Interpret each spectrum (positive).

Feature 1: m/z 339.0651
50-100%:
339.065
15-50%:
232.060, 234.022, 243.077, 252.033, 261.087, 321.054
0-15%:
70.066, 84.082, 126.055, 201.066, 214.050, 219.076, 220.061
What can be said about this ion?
Ion formula probably C14H15N2O6S+. It comes off at 41 s.
Fragment ions: 339.065 = C14H15N2O6S+ precursor | 321.054 = C14H13N2O5S+ (loss of H2O) | 261.087 = C13H13N2O4+ (loss of CH2O2S) | 252.033 = C11H10NO4S+ (loss of C3H5NO2) | 243.077 = C13H11N2O3+ (loss of CH4O3S) | 234.022 = C11H8NO3S+ | 232.060 = C12H10NO4+ | 220.061 = C11H10NO4+ | 219.076 = C11H11N2O3+ | 214.050 = C12H8NO3+ | 201.066 = C11H9N2O2+ | 126.055 = C6H8NO2+ | 84.082 = C5H10N+ | 70.066 = C4H8N+

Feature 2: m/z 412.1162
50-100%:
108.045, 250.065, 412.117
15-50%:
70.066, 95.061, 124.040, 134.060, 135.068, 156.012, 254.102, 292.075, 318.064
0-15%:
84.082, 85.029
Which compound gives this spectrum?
Likely O=S(=O)(Nc1ccccn1)c1ccc(NC2OC(CO)C(O)C(O)C2O)cc1 (C17H21N3O7S, [M+H]+). Likely class: Benzene and substituted derivatives. It comes off at 34 s.
Fragment ions: 412.117 = C17H22N3O7S+ precursor | 318.064 = C12H16NO7S+ (loss of C5H6N2) | 292.075 = C13H14N3O3S+ | 254.102 = C12H16NO5+ | 250.065 = C11H12N3O2S+ | 156.012 = C6H6NO2S+ | 135.068 = C8H9NO+• | 134.060 = C8H8NO+ | 124.040 = C6H6NO2+ | 108.045 = C6H6NO+ | 95.061 = C5H7N2+ | 85.029 = C4H5O2+ | 84.082 = C5H10N+ | 70.066 = C4H8N+
Possible structures for C17H21N3O7S [M+H]+ (probability): O=S(=O)(Nc1ccccn1)c1ccc(NC2OC(CO)C(O)C(O)C2O)cc1: 75% | something else: 25%

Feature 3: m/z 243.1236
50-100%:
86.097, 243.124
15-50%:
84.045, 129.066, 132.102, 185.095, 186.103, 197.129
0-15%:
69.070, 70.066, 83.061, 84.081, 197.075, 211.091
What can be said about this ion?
Fragments with one fitting formula: 132.102 C6H14NO2+, 86.097 C5H12N+, 84.081 C5H10N+, 84.045 C4H6NO+, 83.061 C4H7N2+, 70.066 C4H8N+, 69.070 C5H9+. It comes off at 31 s.

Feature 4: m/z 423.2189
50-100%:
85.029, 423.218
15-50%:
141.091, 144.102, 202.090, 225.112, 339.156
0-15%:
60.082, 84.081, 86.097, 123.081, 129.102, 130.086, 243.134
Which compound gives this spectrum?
Fragments with one fitting formula: 144.102 C7H14NO2+, 141.091 C8H13O2+, 130.086 C6H12NO2+, 129.102 C6H13N2O+, 123.081 C8H11O+, 86.097 C5H12N+, 85.029 C4H5O2+, 84.081 C5H10N+, 60.082 C3H10N+. It comes off at 39 s.

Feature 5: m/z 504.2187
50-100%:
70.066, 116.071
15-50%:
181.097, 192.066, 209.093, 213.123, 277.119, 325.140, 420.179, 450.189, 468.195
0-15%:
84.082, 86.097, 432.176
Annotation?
Precursor loses 3 H2O to 450.189. Fragments with one fitting formula: 116.071 C5H10NO2+, 86.097 C5H12N+, 84.082 C5H10N+, 70.066 C4H8N+. It comes off at 31 s.

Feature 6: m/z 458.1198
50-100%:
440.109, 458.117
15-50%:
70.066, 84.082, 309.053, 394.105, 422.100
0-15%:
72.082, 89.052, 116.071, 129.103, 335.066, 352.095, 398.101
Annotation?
Candidate ion formulas, none certain: C21H20N3O9+ (70% of fragment height). Top candidate: [M+H]+ of C21H19N3O9. If C21H20N3O9+: peaks explained: 440.109 C21H18N3O8+, 422.100 C21H16N3O7+, 394.105 C20H16N3O6+, 335.066 C18H11N2O5+, 309.053 C16H9N2O5+, 116.071 C5H10NO2+, 84.082 C5H10N+, 72.082 C4H10N+, 70.066 C4H8N+. Precursor loses H2O to 440.109, 2 H2O to 422.100, C2H4O2 to 398.101, CH2O2 + H2O to 394.105. It comes off at 41 s.

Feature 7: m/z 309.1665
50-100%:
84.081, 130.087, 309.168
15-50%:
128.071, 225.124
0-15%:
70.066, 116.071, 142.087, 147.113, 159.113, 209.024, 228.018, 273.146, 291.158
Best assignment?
Likely fructosyl-lysine, NC(CCCCNCC(=O)C(O)C(O)C(O)CO)C(=O)O (C12H24N2O7, [M+H]+). Likely class: Carboxylic acids and derivatives. It comes off at 19 s.
Fragment ions: 309.168 = C12H25N2O7+ precursor | 225.124 = C11H17N2O3+ (loss of CH8O4) | 159.113 = C7H15N2O2+ | 147.113 = C6H15N2O2+ | 142.087 = C7H12NO2+ | 130.087 = C6H12NO2+ | 128.071 = C6H10NO2+ | 116.071 = C5H10NO2+ | 84.081 = C5H10N+ | 70.066 = C4H8N+
Possible structures for C12H24N2O7 [M+H]+ (probability): fructosyl-lysine, NC(CCCCNCC(=O)C(O)C(O)C(O)CO)C(=O)O: 77% | something else: 23%

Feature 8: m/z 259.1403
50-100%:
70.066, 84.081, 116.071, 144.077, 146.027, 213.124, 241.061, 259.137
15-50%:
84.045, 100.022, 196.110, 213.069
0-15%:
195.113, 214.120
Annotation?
Precursor loses CH3NO to 214.120. Fragments with one fitting formula: 144.077 C5H10N3O2+, 116.071 C5H10NO2+, 84.081 C5H10N+, 84.045 C4H6NO+, 70.066 C4H8N+. It comes off at 22 s.

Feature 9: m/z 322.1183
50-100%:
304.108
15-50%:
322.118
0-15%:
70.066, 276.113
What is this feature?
Likely formula C18H15N3O3 ([M+H]+, ion C18H16N3O3+). It comes off at 26 s.
Fragment ions: 322.118 = C18H16N3O3+ precursor | 304.108 = C18H14N3O2+ (loss of H2O) | 276.113 = C17H14N3O+ (loss of CH2O2)
Possible structures for C18H15N3O3 [M+H]+ (probability): Brevianamide M, O=C1NC(O)c2nc3ccccc3c(=O)n2C1Cc1ccccc1: 50% | O=C1C2=C(C3=NCCc4c[nH]c1c43)C1(C=CC(=O)C3OC31)CCN2 (in silico): 5% | something else: 45%

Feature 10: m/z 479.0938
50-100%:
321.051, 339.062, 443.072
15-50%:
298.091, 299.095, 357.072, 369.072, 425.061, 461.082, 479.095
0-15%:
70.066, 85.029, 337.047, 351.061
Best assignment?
Candidate ion formulas, none certain: C17H21N4NaO9P+ (100% of fragment height). Fragments with one fitting formula: 85.029 C4H5O2+, 70.066 C4H8N+. It comes off at 27 s.

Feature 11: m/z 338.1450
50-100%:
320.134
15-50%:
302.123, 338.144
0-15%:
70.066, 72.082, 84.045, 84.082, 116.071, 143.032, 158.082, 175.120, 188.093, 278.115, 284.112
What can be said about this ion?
Likely formula C13H23NO9 ([M+H]+, ion C13H24NO9+). It comes off at 22 s.
Fragment ions: 338.144 = C13H24NO9+ precursor | 320.134 = C13H22NO8+ (loss of H2O) | 302.123 = C13H20NO7+ (loss of 2 H2O) | 188.093 = C8H14NO4+ | 158.082 = C7H12NO3+ | 116.071 = C5H10NO2+ | 84.082 = C5H10N+ | 84.045 = C4H6NO+ | 72.082 = C4H10N+ | 70.066 = C4H8N+
Possible structures for C13H23NO9 [M+H]+ (probability): O=CC(NC1C=C(CO)C(O)C(O)C1O)C(O)C(O)C(O)CO: 9% | OCC1=CC(NC2C(O)C(O)COC2(O)CO)C(O)C(O)C1O: 4% | OCC1=CC(NC2OC(CO)C(O)C(O)C2O)C(O)C(O)C1O (in silico): 4% | OCC1=CC(NCC2OC(O)C(O)C(O)C2O)C(O)C(O)C1O (in silico): 3% | something else: 80%

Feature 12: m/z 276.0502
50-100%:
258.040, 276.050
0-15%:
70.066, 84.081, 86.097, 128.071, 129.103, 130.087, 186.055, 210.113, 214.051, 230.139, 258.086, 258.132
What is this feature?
Ion formula probably C13H10NO6+. It comes off at 31 s.
Fragment ions: 276.050 = C13H10NO6+ precursor | 258.040 = C13H8NO5+ (loss of H2O) | 214.051 = C12H8NO3+ (loss of CH2O3)
Possible structures for C13H9NO6 [M+H]+ (probability): 1,3,5,6,7-pentahydroxy-10H-acridin-9-one, O=c1c2cc(O)c(O)c(O)c2[nH]c2cc(O)cc(O)c12: 21% | 2,3,4,5,6-pentahydroxy-10H-acridin-9-one, O=c1c2ccc(O)c(O)c2[nH]c2c(O)c(O)c(O)cc12: 16% | something else: 63%

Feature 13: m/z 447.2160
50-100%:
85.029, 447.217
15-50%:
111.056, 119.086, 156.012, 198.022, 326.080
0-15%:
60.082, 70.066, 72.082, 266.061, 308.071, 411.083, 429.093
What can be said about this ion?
Fragments with one fitting formula: 119.086 C9H11+, 111.056 C5H7N2O+, 85.029 C4H5O2+. It comes off at 34 s.

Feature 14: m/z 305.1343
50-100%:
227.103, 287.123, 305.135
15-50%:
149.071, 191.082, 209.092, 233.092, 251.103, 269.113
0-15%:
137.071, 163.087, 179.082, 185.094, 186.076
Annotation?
[M+H]+ of C12H20N2O7; probably Deoxyfructosazine, OCC(O)C(O)Cc1cnc(C(O)C(O)C(O)CO)cn1 or a near isomer. It comes off at 20 s.
Fragment ions: 305.135 = C12H21N2O7+ precursor | 287.123 = C12H19N2O6+ (loss of H2O) | 269.113 = C12H17N2O5+ (loss of 2 H2O) | 251.103 = C12H15N2O4+ (loss of 3 H2O) | 233.092 = C12H13N2O3+ (loss of H8O4) | 227.103 = C10H15N2O4+ (loss of C2H6O3) | 209.092 = C10H13N2O3+ (loss of C2H8O4) | 191.082 = C10H11N2O2+ | 186.076 = C8H12NO4+ | 179.082 = C9H11N2O2+ | 163.087 = C9H11N2O+ | 149.071 = C8H9N2O+ | 137.071 = C7H9N2O+
Possible structures for C12H20N2O7 [M+H]+ (probability): Deoxyfructosazine, OCC(O)C(O)Cc1cnc(C(O)C(O)C(O)CO)cn1: 11% | OCC(O)C(O)Cc1cncc(C(O)C(O)C(O)CO)n1: 11% | something else: 78%

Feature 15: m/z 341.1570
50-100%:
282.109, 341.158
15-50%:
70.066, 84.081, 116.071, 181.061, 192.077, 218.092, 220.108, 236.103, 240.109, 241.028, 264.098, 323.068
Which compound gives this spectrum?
Fragments with one fitting formula: 116.071 C5H10NO2+, 84.081 C5H10N+, 70.066 C4H8N+. It comes off at 34 s.

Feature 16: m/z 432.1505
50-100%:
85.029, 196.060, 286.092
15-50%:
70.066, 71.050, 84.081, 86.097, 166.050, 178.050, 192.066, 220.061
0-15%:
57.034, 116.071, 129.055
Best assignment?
Ion formula probably C18H26NO11+. It comes off at 37 s.
Fragment ions: 286.092 = C12H16NO7+ | 220.061 = C11H10NO4+ | 196.060 = C9H10NO4+ | 192.066 = C10H10NO3+ | 178.050 = C9H8NO3+ | 166.050 = C8H8NO3+ | 129.055 = C6H9O3+ | 116.071 = C5H10NO2+ | 86.097 = C5H12N+ | 85.029 = C4H5O2+ | 84.081 = C5H10N+ | 71.050 = C4H7O+ | 70.066 = C4H8N+ | 57.034 = C3H5O+

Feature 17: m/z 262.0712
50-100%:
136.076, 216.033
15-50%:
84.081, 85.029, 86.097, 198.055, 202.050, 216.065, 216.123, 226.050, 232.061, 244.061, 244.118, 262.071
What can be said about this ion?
Likely formula C13H11NO5 ([M+H]+, ion C13H12NO5+). It comes off at 23 s.

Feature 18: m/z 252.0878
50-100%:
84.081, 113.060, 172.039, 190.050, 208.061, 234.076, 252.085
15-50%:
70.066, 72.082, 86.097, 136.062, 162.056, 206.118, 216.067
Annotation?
Precursor loses 2 H2O to 216.067. Fragments with one fitting formula: 136.062 C5H6N5+, 113.060 C6H9O2+, 84.081 C5H10N+, 72.082 C4H10N+, 70.066 C4H8N+. It comes off at 27 s.

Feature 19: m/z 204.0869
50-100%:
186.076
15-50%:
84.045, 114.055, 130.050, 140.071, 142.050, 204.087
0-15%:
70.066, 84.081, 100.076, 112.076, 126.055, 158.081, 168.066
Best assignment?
Likely formula C8H13NO5 ([M+H]+, ion C8H14NO5+). Likely class: Carboxylic acids and derivatives. It comes off at 21 s.
Fragment ions: 204.087 = C8H14NO5+ precursor | 186.076 = C8H12NO4+ (loss of H2O) | 168.066 = C8H10NO3+ (loss of 2 H2O) | 158.081 = C7H12NO3+ (loss of CH2O2) | 142.050 = C6H8NO3+ (loss of C2H6O2) | 140.071 = C7H10NO2+ (loss of CH2O2 + H2O) | 130.050 = C5H8NO3+ (loss of C3H6O2) | 114.055 = C5H8NO2+ (loss of C3H6O3) | 112.076 = C6H10NO+ (loss of C2H4O4) | 84.081 = C5H10N+ | 84.045 = C4H6NO+ | 70.066 = C4H8N+

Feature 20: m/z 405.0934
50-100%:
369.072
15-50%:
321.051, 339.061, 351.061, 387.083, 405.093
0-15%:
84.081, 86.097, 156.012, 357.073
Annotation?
Candidate ion formulas, none certain: C18H17N2O9+ (82% of fragment height); C19H21N2O4S2+ (87% of fragment height). Top candidate: [M+H]+ of C18H16N2O9. If C18H17N2O9+: main product ions: 387.083 C18H15N2O8+, 369.072 C18H13N2O7+, 357.073 C17H13N2O7+, 351.061 C18H11N2O6+, 339.061 C17H11N2O6+, 321.051 C17H9N2O5+. Precursor loses H2O to 387.083, 2 H2O to 369.072, 3 H2O to 351.061. It comes off at 25 s.

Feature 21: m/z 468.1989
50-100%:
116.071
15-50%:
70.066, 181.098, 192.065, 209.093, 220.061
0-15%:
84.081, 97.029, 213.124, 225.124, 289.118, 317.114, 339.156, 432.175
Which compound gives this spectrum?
Ion formula probably C21H30N3O9+. It comes off at 32 s.
Fragment ions: 339.156 = C16H23N2O6+ | 317.114 = C16H17N2O5+ | 289.118 = C15H17N2O4+ | 225.124 = C11H17N2O3+ | 220.061 = C11H10NO4+ | 213.124 = C10H17N2O3+ | 209.093 = C10H13N2O3+ | 192.065 = C10H10NO3+ | 181.098 = C9H13N2O2+ | 116.071 = C5H10NO2+ | 97.029 = C5H5O2+ | 84.081 = C5H10N+ | 70.066 = C4H8N+

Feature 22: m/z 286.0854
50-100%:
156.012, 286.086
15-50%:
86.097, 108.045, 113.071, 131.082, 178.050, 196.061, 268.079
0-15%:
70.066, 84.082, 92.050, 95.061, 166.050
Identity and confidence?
Ion formula probably C11H16N3O4S+. It comes off at 33 s.
Fragment ions: 286.086 = C11H16N3O4S+ precursor | 196.061 = C9H10NO4+ (loss of C2H6N2S) | 178.050 = C9H8NO3+ | 166.050 = C8H8NO3+ | 156.012 = C6H6NO2S+ | 131.082 = C5H11N2O2+ | 113.071 = C5H9N2O+ | 108.045 = C6H6NO+ | 95.061 = C5H7N2+ | 92.050 = C6H6N+ | 86.097 = C5H12N+ | 84.082 = C5H10N+ | 70.066 = C4H8N+

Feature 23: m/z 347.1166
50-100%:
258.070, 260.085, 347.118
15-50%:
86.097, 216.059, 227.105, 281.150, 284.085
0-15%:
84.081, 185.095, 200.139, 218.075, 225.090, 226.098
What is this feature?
Candidate ion formulas, none certain: C16H19N4O3S+ (84% of fragment height). Fragments with one fitting formula: 86.097 C5H12N+, 84.081 C5H10N+. It comes off at 30 s.

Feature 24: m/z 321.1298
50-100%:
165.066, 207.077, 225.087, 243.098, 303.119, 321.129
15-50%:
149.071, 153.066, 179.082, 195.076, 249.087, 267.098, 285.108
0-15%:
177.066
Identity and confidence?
Tentatively Fructosazine, OCC(O)C(O)C(O)c1cnc(C(O)C(O)C(O)CO)cn1 or a related isomer (C12H20N2O8, [M+H]+). It comes off at 19 s.
Fragment ions: 321.129 = C12H21N2O8+ precursor | 303.119 = C12H19N2O7+ (loss of H2O) | 285.108 = C12H17N2O6+ (loss of 2 H2O) | 267.098 = C12H15N2O5+ (loss of 3 H2O) | 249.087 = C12H13N2O4+ (loss of H8O4) | 243.098 = C10H15N2O5+ (loss of C2H6O3) | 225.087 = C10H13N2O4+ (loss of C2H8O4) | 207.077 = C10H11N2O3+ | 195.076 = C9H11N2O3+ | 179.082 = C9H11N2O2+ | 177.066 = C9H9N2O2+ | 165.066 = C8H9N2O2+ | 153.066 = C7H9N2O2+ | 149.071 = C8H9N2O+
Possible structures for C12H20N2O8 [M+H]+ (probability): Fructosazine, OCC(O)C(O)C(O)c1cnc(C(O)C(O)C(O)CO)cn1: 11% | something else: 89%

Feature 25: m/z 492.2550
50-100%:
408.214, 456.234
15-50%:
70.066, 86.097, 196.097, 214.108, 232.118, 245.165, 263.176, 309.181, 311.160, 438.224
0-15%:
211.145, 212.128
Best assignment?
Candidate ion formulas, none certain: C21H38N3O10+ (86% of fragment height). Precursor loses 2 H2O to 456.234, 3 H2O to 438.224. Fragments with one fitting formula: 86.097 C5H12N+. It comes off at 32 s.

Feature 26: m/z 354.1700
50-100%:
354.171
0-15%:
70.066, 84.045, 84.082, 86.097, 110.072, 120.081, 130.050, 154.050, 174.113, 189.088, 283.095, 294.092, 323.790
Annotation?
Ion formula probably C21H24NO4+. It comes off at 42 s.
Fragment ions: 354.171 = C21H24NO4+ precursor | 174.113 = C8H16NO3+ | 154.050 = C7H8NO3+ | 130.050 = C5H8NO3+ | 120.081 = C8H10N+ | 86.097 = C5H12N+ | 84.082 = C5H10N+ | 84.045 = C4H6NO+ | 70.066 = C4H8N+

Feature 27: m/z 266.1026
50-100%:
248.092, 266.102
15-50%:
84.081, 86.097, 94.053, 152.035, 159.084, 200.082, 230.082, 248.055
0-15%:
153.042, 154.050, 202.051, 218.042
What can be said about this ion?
Ion formula probably C13H16NO5+. It comes off at 43 s.
Fragment ions: 266.102 = C13H16NO5+ precursor | 248.092 = C13H14NO4+ (loss of H2O) | 230.082 = C13H12NO3+ (loss of 2 H2O) | 202.051 = C11H8NO3+ (loss of C2H8O2) | 154.050 = C7H8NO3+ | 153.042 = C7H7NO3+• | 152.035 = C7H6NO3+ | 86.097 = C5H12N+ | 84.081 = C5H10N+

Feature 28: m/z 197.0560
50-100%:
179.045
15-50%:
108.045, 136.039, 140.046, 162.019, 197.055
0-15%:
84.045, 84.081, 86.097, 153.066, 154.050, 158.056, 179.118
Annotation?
Tentatively 5-(carbamoylamino)-2-hydroxybenzoic acid, NC(=O)Nc1ccc(O)c(C(=O)O)c1 (C8H8N2O4, [M+H]+). It comes off at 42 s.
Fragment ions: 197.055 = C8H9N2O4+ precursor | 179.045 = C8H7N2O3+ (loss of H2O) | 154.050 = C7H8NO3+ (loss of HNCO) | 136.039 = C7H6NO2+ (loss of CH3NO2) | 108.045 = C6H6NO+ (loss of C2H3NO3) | 84.045 = C4H6NO+
Possible structures for C8H8N2O4 [M+H]+ (probability): 5-(carbamoylamino)-2-hydroxybenzoic acid, NC(=O)Nc1ccc(O)c(C(=O)O)c1: 52% | 3-(6-methyl-2,4-dioxo-1H-pyrimidin-5-yl)prop-2-enoic acid, Cc1[nH]c(=O)[nH]c(=O)c1C=CC(=O)O: 5% | something else: 43%

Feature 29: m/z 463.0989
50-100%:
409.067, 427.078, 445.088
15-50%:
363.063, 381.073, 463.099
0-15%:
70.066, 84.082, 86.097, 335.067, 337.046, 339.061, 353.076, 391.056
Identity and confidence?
Candidate ion formulas, none certain: C20H19N2O11+ (100% of fragment height). Top candidate: [M+H]+ of C20H18N2O11. If C20H19N2O11+: fragment formulas: 445.088 C20H17N2O10+, 427.078 C20H15N2O9+, 409.067 C20H13N2O8+, 391.056 C20H11N2O7+, 381.073 C19H13N2O7+, 363.063 C19H11N2O6+, 339.061 C17H11N2O6+, 337.046 C17H9N2O6+, 335.067 C18H11N2O5+, 84.082 C5H10N+, 70.066 C4H8N+. Precursor loses H2O to 445.088, 2 H2O to 427.078, 3 H2O to 409.067. It comes off at 26 s.

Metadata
Source: Homo sapiens
Instrument: Q Exactive
Clinical group: rheumatoid arthritis
Method: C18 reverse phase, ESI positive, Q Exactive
Material: feces
Extract: methanol-water (1:1)
Treatment: anti-inflammatory diet
Time: visit T3
Study: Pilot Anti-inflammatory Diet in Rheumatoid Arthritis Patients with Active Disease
Keywords: rheumatoid arthritis, diet
